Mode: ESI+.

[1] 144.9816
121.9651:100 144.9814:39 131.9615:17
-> Likely inorganic or metal-containing ion. (p = 0.80). Eluted at 14.0 min.

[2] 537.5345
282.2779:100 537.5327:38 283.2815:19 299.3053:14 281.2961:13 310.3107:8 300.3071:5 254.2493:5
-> Tentatively N-[2-(hexadecanoylamino)ethyl]hexadecanamide, CCCCCCCCCCCCCCCC(=O)NCCNC(=O)CCCCCCCCCCCCCCC or a related isomer (C34H68N2O2, [M+H]+). (p = 0.67). Eluted at 14.2 min.
Assigned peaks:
  m/z 254.2493 C16H32NO+
  m/z 281.2961 C18H37N2+
  m/z 282.2779 C18H36NO+
  m/z 299.3053 C18H39N2O+
  m/z 310.3107 C20H40NO+
  m/z 537.5327 C34H69N2O2+ precursor
Ranked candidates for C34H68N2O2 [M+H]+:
  67% N-[2-(hexadecanoylamino)ethyl]hexadecanamide, CCCCCCCCCCCCCCCC(=O)NCCNC(=O)CCCCCCCCCCCCCCC
  33% other

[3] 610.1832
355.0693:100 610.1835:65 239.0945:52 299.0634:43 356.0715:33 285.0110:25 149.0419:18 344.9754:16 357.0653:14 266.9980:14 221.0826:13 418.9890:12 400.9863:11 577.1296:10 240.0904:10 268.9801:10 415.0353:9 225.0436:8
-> Likely siloxane background ion. (p = 0.95). Eluted at 14.3 min.

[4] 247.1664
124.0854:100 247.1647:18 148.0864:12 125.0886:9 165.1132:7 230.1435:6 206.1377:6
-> Ion formula probably C12H19N6+. (p = 0.74). Eluted at 14.6 min.
Assigned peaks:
  m/z 124.0854 C6H10N3+
  m/z 148.0864 C8H10N3+ (loss of C4H9N3)
  m/z 165.1132 C8H13N4+ (loss of C4H6N2)
  m/z 206.1377 C10H16N5+ (loss of C2H3N)
  m/z 247.1647 C12H19N6+ precursor

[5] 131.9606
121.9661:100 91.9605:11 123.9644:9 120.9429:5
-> Likely inorganic or metal-containing ion. A better scan would help confirm this. (p = 0.76). Eluted at 14.0 min.

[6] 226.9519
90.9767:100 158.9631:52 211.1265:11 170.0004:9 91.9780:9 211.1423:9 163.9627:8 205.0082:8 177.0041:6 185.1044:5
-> Likely inorganic or metal-containing ion. (p = 0.80). Eluted at 14.6 min.

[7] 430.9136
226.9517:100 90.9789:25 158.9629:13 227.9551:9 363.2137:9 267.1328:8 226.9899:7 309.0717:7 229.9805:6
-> Likely inorganic or metal-containing ion. (p = 0.80). Eluted at 14.6 min.

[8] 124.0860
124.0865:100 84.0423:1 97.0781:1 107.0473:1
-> Ion formula probably C6H10N3+. A better scan would help confirm this. Eluted at 14.1 min.

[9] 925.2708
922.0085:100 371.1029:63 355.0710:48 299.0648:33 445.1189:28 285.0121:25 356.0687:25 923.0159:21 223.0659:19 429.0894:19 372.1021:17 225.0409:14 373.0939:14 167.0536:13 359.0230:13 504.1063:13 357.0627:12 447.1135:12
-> Likely siloxane background ion. (p = 0.95). Eluted at 14.1 min.

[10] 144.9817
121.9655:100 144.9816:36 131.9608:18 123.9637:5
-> Likely inorganic or metal-containing ion. (p = 0.80). Eluted at 14.6 min.

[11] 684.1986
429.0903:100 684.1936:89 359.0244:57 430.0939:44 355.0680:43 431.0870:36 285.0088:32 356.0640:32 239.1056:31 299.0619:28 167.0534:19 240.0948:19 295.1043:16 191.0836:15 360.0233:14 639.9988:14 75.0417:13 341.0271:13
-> Likely siloxane background ion. A better scan would help confirm this. (p = 0.93). Eluted at 13.7 min.

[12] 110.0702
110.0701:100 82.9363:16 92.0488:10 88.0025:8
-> Ion formula probably C5H8N3+. A better scan would help confirm this. Eluted at 14.6 min.

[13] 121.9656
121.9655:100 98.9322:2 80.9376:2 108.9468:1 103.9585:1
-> Likely inorganic or metal-containing ion. A better scan would help confirm this. (p = 0.73). Eluted at 14.4 min.

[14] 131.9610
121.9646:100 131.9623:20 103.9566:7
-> Likely inorganic or metal-containing ion. A better scan would help confirm this. (p = 0.62). Eluted at 14.5 min.

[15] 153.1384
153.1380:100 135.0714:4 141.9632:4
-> The ion is C9H17N2+. A better scan would help confirm this. Eluted at 14.6 min.

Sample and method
Species named by the depositors: Citrus sinensis
Mass spectrometer: maXis 4G
Preparation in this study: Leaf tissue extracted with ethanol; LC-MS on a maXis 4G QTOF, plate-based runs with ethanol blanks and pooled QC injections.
Extract: ethanol
Material: leaf
Dataset: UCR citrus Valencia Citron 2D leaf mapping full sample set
